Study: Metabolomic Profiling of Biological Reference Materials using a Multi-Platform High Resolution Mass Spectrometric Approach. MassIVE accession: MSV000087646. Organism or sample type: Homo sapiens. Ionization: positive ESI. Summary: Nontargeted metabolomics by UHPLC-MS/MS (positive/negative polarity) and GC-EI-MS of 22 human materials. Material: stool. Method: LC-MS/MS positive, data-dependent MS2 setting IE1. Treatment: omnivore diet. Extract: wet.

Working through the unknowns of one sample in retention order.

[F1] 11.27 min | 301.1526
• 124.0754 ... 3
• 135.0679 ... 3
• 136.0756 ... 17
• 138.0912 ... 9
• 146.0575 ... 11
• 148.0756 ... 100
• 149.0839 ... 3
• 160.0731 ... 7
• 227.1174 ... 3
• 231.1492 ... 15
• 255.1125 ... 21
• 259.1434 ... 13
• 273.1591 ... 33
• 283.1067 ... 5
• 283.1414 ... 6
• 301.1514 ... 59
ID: By mass alone: 138.0912 C8H12NO+, 136.0756 C8H10NO+. Possible markers: 136.0756 (tyrosine immonium). Formula: undetermined. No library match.

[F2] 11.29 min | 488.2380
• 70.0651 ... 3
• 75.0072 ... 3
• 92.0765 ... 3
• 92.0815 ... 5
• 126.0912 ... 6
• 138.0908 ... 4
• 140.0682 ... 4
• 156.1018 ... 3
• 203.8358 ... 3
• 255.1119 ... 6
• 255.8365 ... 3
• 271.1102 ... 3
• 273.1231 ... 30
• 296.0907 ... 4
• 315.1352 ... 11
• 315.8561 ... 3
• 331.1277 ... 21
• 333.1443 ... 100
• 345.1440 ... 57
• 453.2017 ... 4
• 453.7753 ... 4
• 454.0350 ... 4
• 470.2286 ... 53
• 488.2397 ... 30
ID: Neutral losses: H2O to 470.2286. By mass alone: 126.0912 C7H12NO+. Candidate ion formulas, none certain: C25H34N3O7+ 0.39. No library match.

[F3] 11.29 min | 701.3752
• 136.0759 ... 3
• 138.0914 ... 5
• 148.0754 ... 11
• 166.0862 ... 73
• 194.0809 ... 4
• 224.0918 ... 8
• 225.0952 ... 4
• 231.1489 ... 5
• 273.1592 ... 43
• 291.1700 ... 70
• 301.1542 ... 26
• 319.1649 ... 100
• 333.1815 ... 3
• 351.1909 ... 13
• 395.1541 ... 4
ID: Candidate ion formulas, none certain: C36H53N4O10+ 0.13. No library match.

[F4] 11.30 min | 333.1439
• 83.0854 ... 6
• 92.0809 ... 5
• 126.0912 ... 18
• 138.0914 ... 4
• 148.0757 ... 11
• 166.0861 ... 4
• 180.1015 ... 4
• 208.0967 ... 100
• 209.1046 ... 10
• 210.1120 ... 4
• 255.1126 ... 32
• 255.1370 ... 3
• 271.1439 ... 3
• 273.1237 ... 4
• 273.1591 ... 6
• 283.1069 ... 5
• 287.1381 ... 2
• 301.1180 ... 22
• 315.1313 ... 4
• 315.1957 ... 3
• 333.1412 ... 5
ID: The ion is C17H21N2O5+. A better scan would help confirm this. Confidence 0.94.
Assigned peaks: 83.0854 C6H11+; 126.0912 C7H12NO+; 138.0914 C8H12NO+; 148.0757 C9H10NO+; 208.0967 C11H14NO3+; 209.1046 C11H15NO3+•; 255.1126 C15H15N2O2+; 273.1237 C15H17N2O3+; 283.1069 C16H15N2O3+; 301.1180 C16H17N2O4+; 333.1412 C17H21N2O5+ precursor

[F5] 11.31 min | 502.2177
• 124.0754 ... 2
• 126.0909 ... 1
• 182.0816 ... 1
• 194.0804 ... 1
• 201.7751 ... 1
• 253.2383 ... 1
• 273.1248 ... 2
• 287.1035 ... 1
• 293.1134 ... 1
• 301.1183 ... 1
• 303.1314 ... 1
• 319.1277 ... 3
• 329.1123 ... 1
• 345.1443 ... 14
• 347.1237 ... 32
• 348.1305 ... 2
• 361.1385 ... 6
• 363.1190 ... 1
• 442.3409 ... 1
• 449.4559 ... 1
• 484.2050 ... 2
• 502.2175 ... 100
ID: Candidate ion formulas, none certain: C25H32N3O8+ 0.63. The first would be C25H31N3O8 as [M+H]+. Under C25H32N3O8+: peaks explained: 361.1385 C18H21N2O6+, 347.1237 C17H19N2O6+, 345.1443 C18H21N2O5+, 319.1277 C16H19N2O5+, 301.1183 C16H17N2O4+, 182.0816 C9H12NO3+, 124.0754 C7H10NO+. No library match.

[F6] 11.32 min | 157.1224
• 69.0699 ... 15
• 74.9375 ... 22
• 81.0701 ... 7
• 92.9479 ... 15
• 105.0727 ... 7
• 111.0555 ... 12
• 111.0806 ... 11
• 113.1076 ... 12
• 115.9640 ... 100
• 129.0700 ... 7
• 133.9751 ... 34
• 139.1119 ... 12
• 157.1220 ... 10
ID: Tentative composition C9H17O2+. Another ion of the same compound would help confirm this. Some main peaks are unassigned, so the spectrum may be mixed.

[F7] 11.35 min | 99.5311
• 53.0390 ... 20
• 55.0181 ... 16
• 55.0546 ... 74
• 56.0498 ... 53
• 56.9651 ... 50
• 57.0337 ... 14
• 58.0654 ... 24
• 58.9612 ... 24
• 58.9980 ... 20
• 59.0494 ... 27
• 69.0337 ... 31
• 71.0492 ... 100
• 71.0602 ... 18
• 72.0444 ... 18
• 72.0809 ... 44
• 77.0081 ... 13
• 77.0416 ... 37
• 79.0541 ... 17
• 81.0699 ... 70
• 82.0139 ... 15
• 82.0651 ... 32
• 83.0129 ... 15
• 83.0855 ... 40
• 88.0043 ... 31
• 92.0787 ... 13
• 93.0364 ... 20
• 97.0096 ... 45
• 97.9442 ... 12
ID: Formula: undetermined. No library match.

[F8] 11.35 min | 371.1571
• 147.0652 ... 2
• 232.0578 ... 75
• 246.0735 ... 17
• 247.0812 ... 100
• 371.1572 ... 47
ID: Tentative composition C18H24N2NaO5+. Another ion of the same compound would help confirm this. Confidence 0.68.
Assigned peaks: 232.0578 C10H11NNaO4+; 246.0735 C11H13NNaO4+; 247.0812 C11H14NNaO4+•; 371.1572 C18H24N2NaO5+ precursor

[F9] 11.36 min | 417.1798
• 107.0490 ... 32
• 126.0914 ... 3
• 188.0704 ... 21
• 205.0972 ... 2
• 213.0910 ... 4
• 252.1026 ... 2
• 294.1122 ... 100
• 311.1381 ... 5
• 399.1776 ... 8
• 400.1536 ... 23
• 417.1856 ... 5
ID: Likely formula C25H24N2O4 ([M+H]+, ion C25H25N2O4+). Confidence 0.73.
Assigned peaks: 107.0490 C7H7O+; 188.0704 C11H10NO2+; 294.1122 C18H16NO3+; 311.1381 C18H19N2O3+; 400.1536 C25H22NO4+; 417.1856 C25H25N2O4+ precursor

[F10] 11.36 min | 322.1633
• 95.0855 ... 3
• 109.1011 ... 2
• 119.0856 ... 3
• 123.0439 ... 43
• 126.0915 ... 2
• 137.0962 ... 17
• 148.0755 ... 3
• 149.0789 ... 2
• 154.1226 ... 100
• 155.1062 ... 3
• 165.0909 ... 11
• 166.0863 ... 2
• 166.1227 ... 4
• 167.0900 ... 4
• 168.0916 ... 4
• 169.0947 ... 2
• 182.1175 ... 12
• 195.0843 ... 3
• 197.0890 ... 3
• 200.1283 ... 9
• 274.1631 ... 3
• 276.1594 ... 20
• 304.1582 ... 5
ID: By mass alone: 154.1226 C9H16NO+, 137.0962 C9H13O+, 123.0439 C7H7O2+. Formula: undetermined. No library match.

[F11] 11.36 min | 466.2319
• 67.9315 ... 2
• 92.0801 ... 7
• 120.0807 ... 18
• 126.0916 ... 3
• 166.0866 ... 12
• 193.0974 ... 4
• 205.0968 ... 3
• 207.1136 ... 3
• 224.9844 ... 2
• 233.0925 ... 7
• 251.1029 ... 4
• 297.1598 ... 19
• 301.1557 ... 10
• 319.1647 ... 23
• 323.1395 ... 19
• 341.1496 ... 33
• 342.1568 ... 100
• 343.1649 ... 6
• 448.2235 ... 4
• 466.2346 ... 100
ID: By mass alone: 166.0866 C9H12NO2+, 120.0807 C8H10N+. Possible markers: 120.0807 (phenylalanine immonium). Candidate ion formulas, none certain: C26H32N3O5+ 0.11. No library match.

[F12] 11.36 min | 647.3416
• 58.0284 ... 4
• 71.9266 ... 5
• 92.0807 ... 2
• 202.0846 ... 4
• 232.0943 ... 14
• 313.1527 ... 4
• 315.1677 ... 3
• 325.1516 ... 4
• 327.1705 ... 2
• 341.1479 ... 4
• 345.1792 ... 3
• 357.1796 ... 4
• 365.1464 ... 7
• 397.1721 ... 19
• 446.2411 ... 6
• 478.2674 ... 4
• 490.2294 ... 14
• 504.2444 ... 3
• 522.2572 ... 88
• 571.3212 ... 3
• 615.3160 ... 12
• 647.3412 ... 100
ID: Likely formula C34H48N4O7 ([M+Na]+, ion C34H48N4NaO7+). Another ion of the same compound would help confirm this. Confidence 0.83.
Assigned peaks: 58.0284 C2H4NO+; 232.0943 C11H15NNaO3+; 313.1527 C16H22N2NaO3+; 341.1479 C17H22N2NaO4+; 446.2411 C25H33N3NaO3+; 478.2674 C26H37N3NaO4+; 490.2294 C26H33N3NaO5+; 522.2572 C27H37N3NaO6+; 615.3160 C33H44N4NaO6+; 647.3412 C34H48N4NaO7+ precursor

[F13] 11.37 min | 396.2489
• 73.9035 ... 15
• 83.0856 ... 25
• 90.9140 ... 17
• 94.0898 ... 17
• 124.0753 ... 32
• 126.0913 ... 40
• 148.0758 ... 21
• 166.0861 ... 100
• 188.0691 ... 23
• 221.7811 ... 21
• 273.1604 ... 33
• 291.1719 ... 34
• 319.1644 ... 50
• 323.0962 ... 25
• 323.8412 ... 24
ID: By mass alone: 126.0913 C7H12NO+, 124.0753 C7H10NO+, 83.0856 C6H11+. Candidate ion formulas, none certain: C20H34N3O5+ 0.40. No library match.

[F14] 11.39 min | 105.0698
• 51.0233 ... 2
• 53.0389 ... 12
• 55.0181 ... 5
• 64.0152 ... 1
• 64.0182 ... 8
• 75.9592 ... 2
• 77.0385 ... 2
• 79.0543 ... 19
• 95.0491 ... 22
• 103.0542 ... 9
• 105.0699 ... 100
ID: The ion is C8H9+.

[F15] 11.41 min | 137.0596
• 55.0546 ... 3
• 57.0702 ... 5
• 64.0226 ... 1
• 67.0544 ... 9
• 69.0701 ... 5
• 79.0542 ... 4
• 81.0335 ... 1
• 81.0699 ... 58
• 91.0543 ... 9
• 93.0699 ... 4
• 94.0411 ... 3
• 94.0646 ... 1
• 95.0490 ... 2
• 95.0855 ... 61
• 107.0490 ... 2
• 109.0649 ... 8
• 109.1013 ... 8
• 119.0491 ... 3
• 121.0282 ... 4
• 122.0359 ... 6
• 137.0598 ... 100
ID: The ion is C8H9O2+. Confidence 1.00.
Assigned peaks: 55.0546 C4H7+; 67.0544 C5H7+; 79.0542 C6H7+; 81.0699 C6H9+; 91.0543 C7H7+; 93.0699 C7H9+; 107.0490 C7H7O+; 109.0649 C7H9O+; 119.0491 C8H7O+; 121.0282 C7H5O2+; 122.0359 C7H6O2+•; 137.0598 C8H9O2+ precursor

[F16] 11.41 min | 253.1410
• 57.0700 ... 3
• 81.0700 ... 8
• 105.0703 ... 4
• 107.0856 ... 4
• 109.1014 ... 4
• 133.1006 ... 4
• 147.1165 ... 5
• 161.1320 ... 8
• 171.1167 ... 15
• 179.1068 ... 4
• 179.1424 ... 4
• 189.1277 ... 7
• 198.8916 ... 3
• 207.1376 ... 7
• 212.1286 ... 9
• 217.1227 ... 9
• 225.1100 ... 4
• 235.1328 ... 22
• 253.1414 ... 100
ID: Tentative composition C12H22NaO4+. Another ion of the same compound would help confirm this.

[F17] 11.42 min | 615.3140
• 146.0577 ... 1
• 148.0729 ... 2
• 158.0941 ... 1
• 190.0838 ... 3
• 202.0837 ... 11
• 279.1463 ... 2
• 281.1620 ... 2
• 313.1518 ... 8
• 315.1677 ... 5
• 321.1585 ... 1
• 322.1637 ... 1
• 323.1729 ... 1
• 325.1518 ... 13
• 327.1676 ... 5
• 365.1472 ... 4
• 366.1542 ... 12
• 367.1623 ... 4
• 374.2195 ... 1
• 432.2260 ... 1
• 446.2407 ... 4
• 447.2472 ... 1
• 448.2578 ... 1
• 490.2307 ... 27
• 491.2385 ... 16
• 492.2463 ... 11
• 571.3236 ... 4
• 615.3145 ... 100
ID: [M+Na]+ of C33H44N4O6; best candidate, uncertain: Urobilinogen, CCC1=C(C)C(Cc2[nH]c(Cc3[nH]c(CC4NC(=O)C(C)=C4CC)c(C)c3CCC(=O)O)c(CCC(=O)O)c2C)NC1=O. Class: Tetrapyrroles and derivatives. Confidence 0.61.
Chance of each structure for C33H44N4O6 [M+Na]+: Urobilinogen, CCC1=C(C)C(Cc2[nH]c(Cc3[nH]c(CC4NC(=O)C(C)=C4CC)c(C)c3CCC(=O)O)c(CCC(=O)O)c2C)NC1=O (61%); CCC1=C(C)C(Cc2[nH]c(Cc3[nH]c(CC4NC(=O)C(CC)=C4C)c(C)c3CCC(=O)O)c(CCC(=O)O)c2C)NC1=O (4%); not listed (35%)
Assigned peaks: 148.0729 C7H11NNaO+; 190.0838 C9H13NNaO2+; 202.0837 C10H13NNaO2+; 279.1463 C16H20N2NaO+; 281.1620 C16H22N2NaO+; 313.1518 C16H22N2NaO3+; 315.1677 C16H24N2NaO3+; 325.1518 C17H22N2NaO3+; 327.1676 C17H24N2NaO3+; 365.1472 C19H22N2NaO4+; 374.2195 C22H29N3NaO+; 446.2407 C25H33N3NaO3+; 490.2307 C26H33N3NaO5+; 492.2463 C26H35N3NaO5+; 571.3236 C32H44N4NaO4+; 615.3145 C33H44N4NaO6+ precursor

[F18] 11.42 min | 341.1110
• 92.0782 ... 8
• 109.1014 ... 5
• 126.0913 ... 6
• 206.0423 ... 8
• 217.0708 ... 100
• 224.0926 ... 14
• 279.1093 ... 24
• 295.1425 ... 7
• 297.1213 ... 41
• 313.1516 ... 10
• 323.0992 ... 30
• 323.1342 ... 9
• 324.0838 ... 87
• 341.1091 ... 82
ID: Tentative composition C16H18N2NaO5+. Another ion of the same compound would help confirm this. Confidence 0.74.
Assigned peaks: 109.1014 C8H13+; 126.0913 C7H12NO+; 206.0423 C8H9NNaO4+; 217.0708 C10H12NNaO3+•; 224.0926 C11H14NO4+; 279.1093 C14H17NO5+•; 297.1213 C15H18N2NaO3+; 323.0992 C16H16N2NaO4+; 324.0838 C16H15NNaO5+; 341.1091 C16H18N2NaO5+ precursor

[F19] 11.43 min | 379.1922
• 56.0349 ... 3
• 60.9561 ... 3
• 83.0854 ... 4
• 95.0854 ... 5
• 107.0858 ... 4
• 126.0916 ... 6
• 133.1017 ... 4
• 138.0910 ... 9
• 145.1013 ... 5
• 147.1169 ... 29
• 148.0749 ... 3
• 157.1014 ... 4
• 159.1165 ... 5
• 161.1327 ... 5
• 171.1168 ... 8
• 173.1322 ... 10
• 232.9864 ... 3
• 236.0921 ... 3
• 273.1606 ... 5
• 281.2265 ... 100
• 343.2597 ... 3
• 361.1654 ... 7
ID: Tentative composition C21H31O4S+. Confidence 0.70.
Assigned peaks: 83.0854 C6H11+; 95.0854 C7H11+; 133.1017 C10H13+; 145.1013 C11H13+; 147.1169 C11H15+; 157.1014 C12H13+; 159.1165 C12H15+; 161.1327 C12H17+; 171.1168 C13H15+; 173.1322 C13H17+; 281.2265 C21H29+
